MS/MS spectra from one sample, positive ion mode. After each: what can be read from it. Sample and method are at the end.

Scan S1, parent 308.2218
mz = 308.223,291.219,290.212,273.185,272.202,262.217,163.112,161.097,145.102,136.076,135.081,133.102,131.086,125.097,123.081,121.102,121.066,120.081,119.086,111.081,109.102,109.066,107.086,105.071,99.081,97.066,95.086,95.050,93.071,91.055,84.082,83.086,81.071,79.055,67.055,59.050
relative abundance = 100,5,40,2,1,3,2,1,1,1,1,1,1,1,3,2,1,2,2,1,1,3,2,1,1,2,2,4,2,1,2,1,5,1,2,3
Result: Ion formula C18H30NO3+; adduct and structure open. It comes off at 6.4 min.

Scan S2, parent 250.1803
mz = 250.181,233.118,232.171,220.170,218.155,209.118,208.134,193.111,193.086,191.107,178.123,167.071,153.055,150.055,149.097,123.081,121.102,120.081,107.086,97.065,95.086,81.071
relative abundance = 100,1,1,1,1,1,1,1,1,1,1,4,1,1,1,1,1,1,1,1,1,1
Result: Ion formula probably C15H24NO2+. It comes off at 6.5 min.
Peaks: 250.181 = precursor; 232.171 = C15H22NO+ loss of H2O; 220.170 = C14H22NO+ loss of CH2O; 218.155 = C14H20NO+ loss of CH4O; 208.134 = C12H18NO2+ loss of C3H6; 193.111 = C11H15NO2+•; 191.107 = C12H15O2+ loss of C3H9N; 150.055 = C8H8NO2+ loss of C7H16; 149.097 = C10H13O+ loss of C5H11NO; 120.081 = C8H10N+ loss of C7H14O2; 107.086 = C8H11+ loss of C7H13NO2; 97.065 = C6H9O+ loss of C9H15NO; 95.086 = C7H11+ loss of C8H13NO2; 81.071 = C6H9+ loss of C9H15NO2

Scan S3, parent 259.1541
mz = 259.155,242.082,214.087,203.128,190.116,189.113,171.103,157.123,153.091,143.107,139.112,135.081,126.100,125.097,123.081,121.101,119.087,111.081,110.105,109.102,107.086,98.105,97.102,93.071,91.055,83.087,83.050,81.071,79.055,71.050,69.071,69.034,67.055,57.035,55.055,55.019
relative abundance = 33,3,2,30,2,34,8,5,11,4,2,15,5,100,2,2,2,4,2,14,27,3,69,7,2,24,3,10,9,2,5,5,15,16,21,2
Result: Ion C13H23O5+, likely [M+H]+ of C13H22O5; structure open. It comes off at 6.6 min.
Peaks: 259.155 = precursor; 203.128 = C10H19O4+ loss of C3H4O; 189.113 = C9H17O4+ loss of C4H6O; 171.103 = C9H15O3+ loss of C4H8O2; 157.123 = C9H17O2+ loss of C4H6O3; 153.091 = C9H13O2+ loss of C4H10O3; 135.081 = C9H11O+ loss of C4H12O4; 111.081 = C7H11O+ loss of C6H12O4; 109.102 = C8H13+ loss of C5H10O5; 107.086 = C8H11+ loss of C5H12O5; 97.102 = C7H13+ loss of C6H10O5; 93.071 = C7H9+ loss of C6H14O5; 83.087 = C6H11+ loss of C7H12O5; 81.071 = C6H9+ loss of C7H14O5; 79.055 = C6H7+ loss of C7H16O5; 69.071 = C5H9+ loss of C8H14O5; 69.034 = C4H5O+ loss of C9H18O4; 67.055 = C5H7+ loss of C8H16O5; 57.035 = C3H5O+; 55.055 = C4H7+
Chance of each structure for C13H22O5 [M+H]+: COC(=O)CCCCCCCC(=O)OCC1CO1 (in silico): 0.05; 9-[(3-methyloxiran-2-yl)methoxy]-9-oxononanoic acid, CC1OC1COC(=O)CCCCCCCC(=O)O: 0.04; 10-(oxiran-2-ylmethoxy)-10-oxodecanoic acid, O=C(O)CCCCCCCCC(=O)OCC1CO1: 0.03; something else: 0.88

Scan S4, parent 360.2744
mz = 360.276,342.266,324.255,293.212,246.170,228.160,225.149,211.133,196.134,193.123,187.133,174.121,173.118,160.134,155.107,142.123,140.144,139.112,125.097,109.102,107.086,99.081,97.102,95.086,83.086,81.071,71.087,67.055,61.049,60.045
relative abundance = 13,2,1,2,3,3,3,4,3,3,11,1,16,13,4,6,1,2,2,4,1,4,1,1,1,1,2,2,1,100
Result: Ion C19H38NO5+, likely [M+H]+ of C19H37NO5; structure open. It comes off at 6.8 min.
Peaks: 360.276 = precursor; 187.133 = C10H19O3+ loss of C9H19NO2; 173.118 = C9H17O3+ loss of C10H21NO2; 160.134 = C8H18NO2+; 155.107 = C9H15O2+; 142.123 = C8H16NO+; 109.102 = C8H13+; 60.045 = C2H6NO+

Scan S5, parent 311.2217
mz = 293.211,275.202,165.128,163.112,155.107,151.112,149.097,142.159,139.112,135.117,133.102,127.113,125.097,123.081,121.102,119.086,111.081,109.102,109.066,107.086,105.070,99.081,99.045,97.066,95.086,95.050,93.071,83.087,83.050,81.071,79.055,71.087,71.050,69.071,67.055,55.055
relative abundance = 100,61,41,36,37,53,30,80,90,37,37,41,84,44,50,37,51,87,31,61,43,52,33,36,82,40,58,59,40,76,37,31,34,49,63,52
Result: Ion formula C18H31O4+; adduct and structure open. It comes off at 7.1 min.
Peaks: 275.202 = C18H27O2+ loss of 2 H2O; 165.128 = C11H17O+ loss of C7H14O3; 163.112 = C11H15O+ loss of C7H16O3; 155.107 = C9H15O2+ loss of C9H16O2; 151.112 = C10H15O+ loss of C8H16O3; 149.097 = C10H13O+ loss of C8H18O3; 139.112 = C9H15O+ loss of C9H16O3; 127.113 = C8H15O+ loss of C10H16O3; 119.086 = C9H11+ loss of C9H20O4; 111.081 = C7H11O+; 109.102 = C8H13+; 109.066 = C7H9O+; 107.086 = C8H11+; 105.070 = C8H9+; 99.081 = C6H11O+; 99.045 = C5H7O2+; 97.066 = C6H9O+; 95.086 = C7H11+; 95.050 = C6H7O+; 93.071 = C7H9+; 83.087 = C6H11+; 83.050 = C5H7O+; 81.071 = C6H9+; 79.055 = C6H7+; 71.087 = C5H11+; 71.050 = C4H7O+; 69.071 = C5H9+; 67.055 = C5H7+; 55.055 = C4H7+
Chance of each structure for C18H30O4 [M+H]+: Sterebin A, CC(=O)C=CC1C(C)(O)C(O)C(O)C2C(C)(C)CCCC21C: 0.22; something else: 0.78

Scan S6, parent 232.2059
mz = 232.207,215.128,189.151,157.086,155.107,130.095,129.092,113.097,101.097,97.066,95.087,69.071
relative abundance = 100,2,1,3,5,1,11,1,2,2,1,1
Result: Ion formula probably C16H26N+. A better scan would help confirm this. It comes off at 7.3 min.

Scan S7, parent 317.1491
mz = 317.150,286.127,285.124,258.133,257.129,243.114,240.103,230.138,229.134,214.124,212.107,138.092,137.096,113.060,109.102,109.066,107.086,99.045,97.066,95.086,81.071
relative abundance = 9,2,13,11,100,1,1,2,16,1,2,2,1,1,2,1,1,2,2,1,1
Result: Ion C17H21N2O4+, likely [M+H]+ of C17H20N2O4; structure open. It comes off at 7.3 min.
Peaks: 317.150 = precursor; 285.124 = C16H17N2O3+ loss of CH4O; 257.129 = C15H17N2O2+ loss of C2H4O2; 229.134 = C14H17N2O+ loss of C3H4O3

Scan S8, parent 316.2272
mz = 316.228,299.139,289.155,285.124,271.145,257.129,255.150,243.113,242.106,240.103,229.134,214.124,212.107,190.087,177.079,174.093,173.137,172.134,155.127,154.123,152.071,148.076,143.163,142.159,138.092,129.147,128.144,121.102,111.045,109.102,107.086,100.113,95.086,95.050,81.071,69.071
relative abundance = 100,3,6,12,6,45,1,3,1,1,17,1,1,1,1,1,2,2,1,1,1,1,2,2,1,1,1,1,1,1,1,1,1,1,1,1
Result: Ion formula probably C20H30NO2+. A better scan would help confirm this. It comes off at 7.4 min.

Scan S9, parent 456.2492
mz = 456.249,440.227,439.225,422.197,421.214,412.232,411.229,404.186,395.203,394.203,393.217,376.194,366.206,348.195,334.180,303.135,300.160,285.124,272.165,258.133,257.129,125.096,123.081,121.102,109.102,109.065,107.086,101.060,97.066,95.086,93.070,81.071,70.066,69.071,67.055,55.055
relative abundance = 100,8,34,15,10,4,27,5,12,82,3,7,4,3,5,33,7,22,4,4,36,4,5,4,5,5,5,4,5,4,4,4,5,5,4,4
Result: Neutral losses: NH3 to 439.225. Candidate ion formulas, none certain: C25H34N3O5+ (80% of fragment height). If C25H34N3O5+: assigned ions: 439.225 C25H31N2O5+, 421.214 C25H29N2O4+, 411.229 C24H31N2O4+, 394.203 C24H28NO4+, 376.194 C24H26NO3+, 366.206 C18H28N3O5+, 303.135 C16H19N2O4+, 285.124 C16H17N2O3+, 257.129 C15H17N2O2+, 109.102 C8H13+, 109.065 C7H9O+, 107.086 C8H11+, 101.060 C5H9O2+, 97.066 C6H9O+, 95.086 C7H11+, 93.070 C7H9+, 81.071 C6H9+, 70.066 C4H8N+, 69.071 C5H9+, 67.055 C5H7+, 55.055 C4H7+. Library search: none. It comes off at 7.4 min.

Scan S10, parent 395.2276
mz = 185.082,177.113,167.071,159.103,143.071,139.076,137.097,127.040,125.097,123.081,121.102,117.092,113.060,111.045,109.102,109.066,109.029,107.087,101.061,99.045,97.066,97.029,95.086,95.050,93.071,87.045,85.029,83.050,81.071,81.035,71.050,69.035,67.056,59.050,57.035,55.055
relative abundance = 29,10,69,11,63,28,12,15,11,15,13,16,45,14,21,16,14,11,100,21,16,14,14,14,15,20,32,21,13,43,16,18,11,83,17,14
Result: Ion formula probably C18H35O9+. It comes off at 7.6 min.
Peaks: 185.082 = C9H13O4+; 177.113 = C8H17O4+; 167.071 = C9H11O3+; 159.103 = C8H15O3+; 143.071 = C7H11O3+; 139.076 = C8H11O2+; 127.040 = C6H7O3+; 117.092 = C6H13O2+; 113.060 = C6H9O2+; 111.045 = C6H7O2+; 109.102 = C8H13+; 109.066 = C7H9O+; 109.029 = C6H5O2+; 107.087 = C8H11+; 101.061 = C5H9O2+; 99.045 = C5H7O2+; 97.066 = C6H9O+; 97.029 = C5H5O2+; 95.086 = C7H11+; 95.050 = C6H7O+; 93.071 = C7H9+; 87.045 = C4H7O2+; 85.029 = C4H5O2+; 83.050 = C5H7O+; 81.071 = C6H9+; 81.035 = C5H5O+; 71.050 = C4H7O+; 69.035 = C4H5O+; 67.056 = C5H7+; 59.050 = C3H7O+; 57.035 = C3H5O+; 55.055 = C4H7+

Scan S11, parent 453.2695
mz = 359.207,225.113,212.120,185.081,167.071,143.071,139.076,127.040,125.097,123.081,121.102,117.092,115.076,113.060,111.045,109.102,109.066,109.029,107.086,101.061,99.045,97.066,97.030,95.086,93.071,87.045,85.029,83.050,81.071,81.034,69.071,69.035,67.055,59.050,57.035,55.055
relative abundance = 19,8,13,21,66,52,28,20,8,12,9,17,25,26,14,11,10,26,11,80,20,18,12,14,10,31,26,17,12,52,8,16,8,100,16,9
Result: Ion C21H41O10+, likely [M+H]+ of C21H40O10; structure open. It comes off at 7.7 min.
Peaks: 212.120 = C15H16O+•; 185.081 = C9H13O4+; 167.071 = C9H11O3+; 143.071 = C7H11O3+; 139.076 = C8H11O2+; 127.040 = C6H7O3+; 117.092 = C6H13O2+; 115.076 = C6H11O2+; 113.060 = C6H9O2+; 111.045 = C6H7O2+; 109.102 = C8H13+; 109.066 = C7H9O+; 109.029 = C6H5O2+; 107.086 = C8H11+; 101.061 = C5H9O2+; 99.045 = C5H7O2+; 97.066 = C6H9O+; 97.030 = C5H5O2+; 95.086 = C7H11+; 93.071 = C7H9+; 87.045 = C4H7O2+; 85.029 = C4H5O2+; 83.050 = C5H7O+; 81.071 = C6H9+; 81.034 = C5H5O+; 69.071 = C5H9+; 69.035 = C4H5O+; 67.055 = C5H7+; 59.050 = C3H7O+; 57.035 = C3H5O+; 55.055 = C4H7+

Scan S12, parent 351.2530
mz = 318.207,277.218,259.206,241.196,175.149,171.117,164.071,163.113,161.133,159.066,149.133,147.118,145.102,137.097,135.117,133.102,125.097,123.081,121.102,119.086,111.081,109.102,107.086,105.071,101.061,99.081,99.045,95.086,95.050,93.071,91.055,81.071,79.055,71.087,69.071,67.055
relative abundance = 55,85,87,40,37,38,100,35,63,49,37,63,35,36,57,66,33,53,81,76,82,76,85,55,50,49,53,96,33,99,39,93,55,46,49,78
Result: Ion C21H35O4+, likely [M+H]+ of C21H34O4; structure open. It comes off at 7.8 min.
Peaks: 277.218 = C18H29O2+ loss of C3H6O2; 259.206 = C18H27O+ loss of C3H8O3; 241.196 = C18H25+ loss of C3H10O4; 175.149 = C13H19+ loss of C8H16O4; 171.117 = C13H15+ loss of C8H20O4; 163.113 = C11H15O+ loss of C10H20O3; 161.133 = C12H17+ loss of C9H18O4; 159.066 = C7H11O4+ loss of C14H24; 149.133 = C11H17+; 147.118 = C11H15+; 145.102 = C11H13+; 119.086 = C9H11+; 111.081 = C7H11O+; 109.102 = C8H13+; 107.086 = C8H11+; 105.071 = C8H9+; 101.061 = C5H9O2+; 99.081 = C6H11O+; 99.045 = C5H7O2+; 95.086 = C7H11+; 95.050 = C6H7O+; 93.071 = C7H9+; 91.055 = C7H7+; 81.071 = C6H9+; 79.055 = C6H7+; 71.087 = C5H11+; 69.071 = C5H9+; 67.055 = C5H7+

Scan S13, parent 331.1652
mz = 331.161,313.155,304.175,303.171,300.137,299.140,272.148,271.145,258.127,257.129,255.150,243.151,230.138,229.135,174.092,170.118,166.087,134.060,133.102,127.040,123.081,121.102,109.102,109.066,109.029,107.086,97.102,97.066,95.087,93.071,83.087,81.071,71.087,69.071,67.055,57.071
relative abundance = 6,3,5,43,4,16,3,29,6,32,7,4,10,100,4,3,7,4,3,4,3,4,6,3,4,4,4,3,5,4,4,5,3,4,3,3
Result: Tentatively CCC1=C(C)C(=O)NC1=Cc1[nH]c(C=O)c(CCC(=O)OC)c1C or a related isomer (C18H22N2O4, [M+H]+). It comes off at 7.9 min.
Peaks: 303.171 = C17H23N2O3+ loss of CO; 299.140 = C17H19N2O3+ loss of CH4O; 271.145 = C16H19N2O2+ loss of C2H4O2; 257.129 = C15H17N2O2+ loss of C3H6O2; 255.150 = C16H19N2O+ loss of C2H4O3; 243.151 = C15H19N2O+ loss of C3H4O3; 229.135 = C14H17N2O+ loss of C4H6O3; 166.087 = C9H12NO2+ loss of C9H11NO2; 109.102 = C8H13+; 107.086 = C8H11+; 95.087 = C7H11+; 93.071 = C7H9+; 83.087 = C6H11+; 81.071 = C6H9+; 69.071 = C5H9+
Chance of each structure for C18H22N2O4 [M+H]+: CCC1=C(C)C(=O)NC1=Cc1[nH]c(C=O)c(CCC(=O)OC)c1C: 0.09; CCC1=C(C)C(=Cc2[nH]c(C=O)c(CCC(=O)OC)c2C)NC1=O: 0.06; something else: 0.85

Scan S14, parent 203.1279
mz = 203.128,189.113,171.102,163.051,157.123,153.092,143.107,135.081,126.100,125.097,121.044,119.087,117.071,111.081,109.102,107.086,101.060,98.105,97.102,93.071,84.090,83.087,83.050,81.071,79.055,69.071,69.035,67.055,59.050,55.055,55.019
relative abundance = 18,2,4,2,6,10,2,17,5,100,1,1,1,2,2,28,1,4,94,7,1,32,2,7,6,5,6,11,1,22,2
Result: Tentatively COC(=O)CCCCCCCC(=O)O (C10H18O4, [M+H]+). It comes off at 7.9 min.
Peaks: 203.128 = precursor; 171.102 = C9H15O3+ loss of CH4O; 157.123 = C9H17O2+ loss of CH2O2; 153.092 = C9H13O2+ loss of CH6O2; 135.081 = C9H11O+ loss of CH8O3; 107.086 = C8H11+ loss of C2H8O4; 97.102 = C7H13+ loss of C3H6O4; 93.071 = C7H9+ loss of C3H10O4; 83.087 = C6H11+ loss of C4H8O4; 81.071 = C6H9+ loss of C4H10O4; 79.055 = C6H7+ loss of C4H12O4; 69.071 = C5H9+ loss of C5H10O4; 69.035 = C4H5O+ loss of C6H14O3; 67.055 = C5H7+ loss of C5H12O4; 55.055 = C4H7+ loss of C6H12O4
Chance of each structure for C10H18O4 [M+H]+: COC(=O)CCCCCCCC(=O)O: 0.66; Sebacic acid, O=C(O)CCCCCCCCC(=O)O: 0.09; something else: 0.25

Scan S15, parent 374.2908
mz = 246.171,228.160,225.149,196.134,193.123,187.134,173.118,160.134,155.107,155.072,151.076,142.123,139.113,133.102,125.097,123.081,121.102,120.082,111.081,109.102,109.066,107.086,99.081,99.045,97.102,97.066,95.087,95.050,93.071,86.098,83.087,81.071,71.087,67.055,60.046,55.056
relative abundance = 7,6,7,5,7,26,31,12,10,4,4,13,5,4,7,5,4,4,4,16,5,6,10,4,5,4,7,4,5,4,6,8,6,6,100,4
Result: Ion C20H40NO5+, likely [M+H]+ of C20H39NO5; structure open. It comes off at 7.9 min.
Peaks: 246.171 = C12H24NO4+ loss of C8H16O; 228.160 = C12H22NO3+ loss of C8H18O2; 196.134 = C11H18NO2+ loss of C9H22O3; 193.123 = C12H17O2+ loss of C8H23NO3; 187.134 = C10H19O3+ loss of C10H21NO2; 173.118 = C9H17O3+; 160.134 = C8H18NO2+; 155.107 = C9H15O2+; 155.072 = C8H11O3+; 142.123 = C8H16NO+; 139.113 = C9H15O+; 120.082 = C8H10N+; 109.102 = C8H13+; 109.066 = C7H9O+; 107.086 = C8H11+; 99.081 = C6H11O+; 99.045 = C5H7O2+; 97.102 = C7H13+; 97.066 = C6H9O+; 95.087 = C7H11+; 95.050 = C6H7O+; 93.071 = C7H9+; 83.087 = C6H11+; 81.071 = C6H9+; 71.087 = C5H11+; 67.055 = C5H7+; 60.046 = C2H6NO+; 55.056 = C4H7+

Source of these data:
Source given for the study: environmental samples
Material: algae extract
Extract: PPL solid-phase extraction
Method: laboratory 12
Data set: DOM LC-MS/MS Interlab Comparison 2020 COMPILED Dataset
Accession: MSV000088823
